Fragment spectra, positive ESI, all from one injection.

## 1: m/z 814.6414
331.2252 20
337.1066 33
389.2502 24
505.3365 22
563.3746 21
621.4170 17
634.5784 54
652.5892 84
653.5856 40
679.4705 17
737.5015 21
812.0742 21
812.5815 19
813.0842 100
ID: Tentative composition C46H88NO10+. RT 8.9 min.

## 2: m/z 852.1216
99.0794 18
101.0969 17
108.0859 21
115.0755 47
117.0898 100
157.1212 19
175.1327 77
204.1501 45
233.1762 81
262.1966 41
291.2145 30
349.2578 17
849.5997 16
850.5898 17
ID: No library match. No formula scored well. By mass alone: 115.0755 C6H11O2+, 101.0969 C6H13O+. RT 9.1 min.

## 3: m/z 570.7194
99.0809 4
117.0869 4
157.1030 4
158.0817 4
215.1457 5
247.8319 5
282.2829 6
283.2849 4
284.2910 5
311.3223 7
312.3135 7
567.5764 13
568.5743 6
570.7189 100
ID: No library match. No formula scored well. By mass alone: 158.0817 C7H12NO3+, 99.0809 C6H11O+. RT 9.0 min.

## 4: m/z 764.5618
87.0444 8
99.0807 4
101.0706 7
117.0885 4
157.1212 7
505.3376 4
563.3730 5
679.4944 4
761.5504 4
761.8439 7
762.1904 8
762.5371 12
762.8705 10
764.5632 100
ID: Ion formula C42H79NNaO9+; adduct and structure open. This ion alone may not settle the call. RT 9.1 min.

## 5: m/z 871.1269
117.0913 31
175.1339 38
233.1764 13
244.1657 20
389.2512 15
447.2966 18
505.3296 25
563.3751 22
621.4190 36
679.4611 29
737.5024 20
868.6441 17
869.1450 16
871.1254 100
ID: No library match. No formula scored well. By mass alone: 117.0913 C6H13O2+. RT 9.1 min.

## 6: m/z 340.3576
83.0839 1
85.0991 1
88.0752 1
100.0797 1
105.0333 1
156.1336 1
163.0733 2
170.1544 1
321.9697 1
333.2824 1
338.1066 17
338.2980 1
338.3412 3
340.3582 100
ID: Tentative composition C22H46NO+. RT 8.9 min.

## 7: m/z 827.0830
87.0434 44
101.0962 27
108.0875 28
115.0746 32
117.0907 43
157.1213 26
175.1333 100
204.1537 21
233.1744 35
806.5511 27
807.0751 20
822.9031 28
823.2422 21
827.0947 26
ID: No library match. No formula scored well. Neutral losses: HF to 807.0751. By mass alone: 101.0962 C6H13O+, 87.0434 C4H7O2+. RT 9.0 min.

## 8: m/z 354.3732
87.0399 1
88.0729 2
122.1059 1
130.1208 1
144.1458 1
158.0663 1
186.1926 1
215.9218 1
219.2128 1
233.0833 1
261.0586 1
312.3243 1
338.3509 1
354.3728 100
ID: Tentative composition C23H48NO+. This scan alone may not settle the call. RT 9.2 min.

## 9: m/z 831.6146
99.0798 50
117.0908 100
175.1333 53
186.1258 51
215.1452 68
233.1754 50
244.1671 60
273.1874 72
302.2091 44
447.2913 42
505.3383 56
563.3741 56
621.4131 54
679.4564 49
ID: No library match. No formula scored well. RT 9.0 min.

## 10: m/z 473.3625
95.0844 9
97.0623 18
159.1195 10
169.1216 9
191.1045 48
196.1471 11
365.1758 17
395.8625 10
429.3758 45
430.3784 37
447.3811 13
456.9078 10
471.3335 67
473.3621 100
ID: Tentative composition C30H49O4+. Much of the strong signal is not assigned to this ion. RT 8.8 min.

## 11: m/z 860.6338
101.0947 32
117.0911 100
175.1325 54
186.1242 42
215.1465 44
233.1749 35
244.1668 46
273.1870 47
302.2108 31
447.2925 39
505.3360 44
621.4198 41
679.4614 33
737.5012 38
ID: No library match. No formula scored well. By mass alone: 117.0911 C6H13O2+. RT 9.1 min.

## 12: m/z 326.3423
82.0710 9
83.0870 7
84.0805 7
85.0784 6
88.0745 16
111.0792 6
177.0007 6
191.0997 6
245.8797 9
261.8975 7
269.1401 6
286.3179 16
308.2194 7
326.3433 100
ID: Tentative composition C21H44NO+. This scan alone may not settle the call. RT 9.0 min.

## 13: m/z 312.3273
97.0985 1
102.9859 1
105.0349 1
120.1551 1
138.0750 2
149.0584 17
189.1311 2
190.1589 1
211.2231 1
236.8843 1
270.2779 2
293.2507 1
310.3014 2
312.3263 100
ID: Tentative composition C20H42NO+. This scan alone may not settle the call. RT 8.8 min.

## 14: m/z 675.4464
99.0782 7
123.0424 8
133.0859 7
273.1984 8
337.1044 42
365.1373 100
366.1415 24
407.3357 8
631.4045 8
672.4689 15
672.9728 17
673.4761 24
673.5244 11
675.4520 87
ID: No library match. No formula scored well. By mass alone: 133.0859 C6H13O3+. RT 8.8 min.

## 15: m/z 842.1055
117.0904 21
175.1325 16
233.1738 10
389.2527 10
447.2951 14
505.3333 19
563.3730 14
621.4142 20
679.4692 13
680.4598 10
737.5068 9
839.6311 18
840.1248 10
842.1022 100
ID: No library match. No formula scored well. RT 8.9 min.

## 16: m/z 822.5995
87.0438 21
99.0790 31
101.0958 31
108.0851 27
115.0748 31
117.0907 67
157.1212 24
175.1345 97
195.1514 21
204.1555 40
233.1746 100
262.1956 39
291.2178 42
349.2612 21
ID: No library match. No formula scored well. By mass alone: 87.0438 C4H7O2+. RT 9.0 min.

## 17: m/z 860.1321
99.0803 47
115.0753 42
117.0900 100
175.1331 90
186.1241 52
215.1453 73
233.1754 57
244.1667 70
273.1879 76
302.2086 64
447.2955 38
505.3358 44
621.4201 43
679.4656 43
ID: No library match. No formula scored well. RT 9.2 min.

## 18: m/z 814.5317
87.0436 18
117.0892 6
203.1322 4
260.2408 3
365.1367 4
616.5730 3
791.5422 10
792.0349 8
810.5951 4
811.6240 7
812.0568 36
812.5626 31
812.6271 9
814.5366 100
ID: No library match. No formula scored well. By mass alone: 87.0436 C4H7O2+. RT 9.1 min.

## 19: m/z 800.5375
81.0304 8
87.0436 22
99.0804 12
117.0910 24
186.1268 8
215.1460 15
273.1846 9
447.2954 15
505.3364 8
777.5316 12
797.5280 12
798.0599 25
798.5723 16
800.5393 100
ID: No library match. No formula scored well. By mass alone: 117.0910 C6H13O2+, 87.0436 C4H7O2+. RT 8.9 min.

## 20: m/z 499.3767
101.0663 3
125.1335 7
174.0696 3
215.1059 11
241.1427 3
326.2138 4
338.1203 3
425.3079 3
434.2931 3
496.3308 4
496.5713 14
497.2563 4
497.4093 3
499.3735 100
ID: Tentative composition C30H52NaO4+. This scan alone may not settle the call. RT 9.2 min.

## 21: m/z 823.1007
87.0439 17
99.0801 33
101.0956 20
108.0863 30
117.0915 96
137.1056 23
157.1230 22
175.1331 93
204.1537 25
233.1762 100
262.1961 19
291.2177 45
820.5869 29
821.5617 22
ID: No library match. No formula scored well. By mass alone: 157.1230 C9H17O2+, 117.0915 C6H13O2+, 87.0439 C4H7O2+. RT 8.9 min.

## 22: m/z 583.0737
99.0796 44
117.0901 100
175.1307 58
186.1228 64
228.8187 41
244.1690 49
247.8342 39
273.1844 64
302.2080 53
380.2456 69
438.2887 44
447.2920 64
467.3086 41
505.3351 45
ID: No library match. No formula scored well. RT 9.2 min.

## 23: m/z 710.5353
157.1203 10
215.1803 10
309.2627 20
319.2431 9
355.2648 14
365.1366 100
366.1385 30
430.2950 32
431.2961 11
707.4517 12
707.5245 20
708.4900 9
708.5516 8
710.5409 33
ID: Tentative composition C44H72NO6+. RT 8.9 min.
Assigned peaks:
  710.5409 C44H72NO6+ precursor
  430.2950 C26H40NO4+
  365.1366 C22H21O5+
  319.2431 C24H31+
  215.1803 C16H23+

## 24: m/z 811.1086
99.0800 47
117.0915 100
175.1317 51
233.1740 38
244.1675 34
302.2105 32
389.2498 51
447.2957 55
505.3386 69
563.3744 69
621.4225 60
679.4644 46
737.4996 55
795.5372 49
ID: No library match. No formula scored well. By mass alone: 117.0915 C6H13O2+. RT 8.8 min.

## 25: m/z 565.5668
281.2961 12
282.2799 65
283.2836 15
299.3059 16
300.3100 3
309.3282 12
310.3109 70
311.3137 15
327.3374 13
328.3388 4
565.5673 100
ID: Likely N-[2-(hexadecanoylamino)ethyl]octadecanamide, CCCCCCCCCCCCCCCCCC(=O)NCCNC(=O)CCCCCCCCCCCCCCC or a close isomer (C36H72N2O2, [M+H]+). Likely class: Fatty Acyls. RT 9.0 min.
Ranked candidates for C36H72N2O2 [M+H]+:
  N-[2-(hexadecanoylamino)ethyl]octadecanamide, CCCCCCCCCCCCCCCCCC(=O)NCCNC(=O)CCCCCCCCCCCCCCC 0.73
  other 0.27
Assigned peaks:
  565.5673 C36H73N2O2+ precursor
  327.3374 C20H43N2O+
  310.3109 C20H40NO+
  299.3059 C18H39N2O+
  282.2799 C18H36NO+
  281.2961 C18H37N2+

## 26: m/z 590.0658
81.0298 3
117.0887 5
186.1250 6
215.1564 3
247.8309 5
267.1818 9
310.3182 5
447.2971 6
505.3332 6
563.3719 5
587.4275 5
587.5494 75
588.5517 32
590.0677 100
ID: Reads as inorganic or metal-containing ion. RT 9.2 min.

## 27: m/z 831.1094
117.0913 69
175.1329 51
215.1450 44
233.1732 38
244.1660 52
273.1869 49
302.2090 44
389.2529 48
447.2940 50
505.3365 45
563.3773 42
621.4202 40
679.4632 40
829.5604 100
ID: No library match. No formula scored well. By mass alone: 117.0913 C6H13O2+. RT 9.0 min.

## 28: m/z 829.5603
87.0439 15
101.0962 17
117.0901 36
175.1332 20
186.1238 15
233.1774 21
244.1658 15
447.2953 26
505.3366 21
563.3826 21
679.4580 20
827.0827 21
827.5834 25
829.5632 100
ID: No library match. No formula scored well. By mass alone: 101.0962 C6H13O+, 87.0439 C4H7O2+. RT 9.0 min.

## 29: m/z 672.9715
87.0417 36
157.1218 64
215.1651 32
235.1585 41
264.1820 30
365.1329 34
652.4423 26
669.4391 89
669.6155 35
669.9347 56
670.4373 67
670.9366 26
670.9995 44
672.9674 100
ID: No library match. No formula scored well. RT 8.8 min.

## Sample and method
Organism or sample type: Homo sapiens
MS platform: maXis
This injection: material: feces
Study: Danone fermentation study
Tags: fecal, fermentation, fermented foods
Accession: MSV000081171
